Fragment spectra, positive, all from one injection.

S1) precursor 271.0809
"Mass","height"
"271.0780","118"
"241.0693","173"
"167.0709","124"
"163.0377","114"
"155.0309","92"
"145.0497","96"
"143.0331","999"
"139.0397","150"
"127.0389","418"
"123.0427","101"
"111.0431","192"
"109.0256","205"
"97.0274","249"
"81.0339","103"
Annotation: Best ion formula, uncertain: C12H15O7+. Elutes at 26 s.
Fragment ions: 271.0780 precursor | 241.0693 C11H13O6+ (CH2O lost) | 163.0377 C9H7O3+ | 145.0497 C6H9O4+ | 143.0331 C6H7O4+ | 127.0389 C6H7O3+ | 123.0427 C7H7O2+ | 111.0431 C6H7O2+ | 97.0274 C5H5O2+ | 81.0339 C5H5O+

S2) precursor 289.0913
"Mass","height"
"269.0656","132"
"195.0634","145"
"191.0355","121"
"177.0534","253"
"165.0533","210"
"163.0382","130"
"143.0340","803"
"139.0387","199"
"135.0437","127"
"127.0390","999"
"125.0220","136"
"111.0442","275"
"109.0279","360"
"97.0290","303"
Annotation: Best ion formula, uncertain: C12H17O8+. This scan alone may not settle the call. Elutes at 30 s.
Fragment ions: 195.0634 C10H11O4+ (C2H6O4 lost) | 177.0534 C10H9O3+ | 165.0533 C9H9O3+ | 163.0382 C9H7O3+ | 143.0340 C6H7O4+ | 139.0387 C7H7O3+ | 135.0437 C8H7O2+ | 127.0390 C6H7O3+ | 125.0220 C6H5O3+ | 111.0442 C6H7O2+ | 109.0279 C6H5O2+

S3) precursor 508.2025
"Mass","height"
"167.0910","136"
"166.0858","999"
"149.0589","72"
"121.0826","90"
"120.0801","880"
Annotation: Best ion formula, uncertain: C21H34NO13+. Another ion of the same compound would help confirm this. Elutes at 34 s.
Fragment ions: 166.0858 C9H12NO2+ | 149.0589 C9H9O2+ | 120.0801 C8H10N+

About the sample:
Source given for the study: food metagenome
Acquired on: maXis
Preparation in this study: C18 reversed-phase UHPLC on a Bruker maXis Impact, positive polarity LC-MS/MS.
Method: maXis Impact C18 RP-UHPLC positive mode
Setting: food
Material: Raw Honey
Dataset: GFOP CMI workshop test data
Keywords: CMI workshop
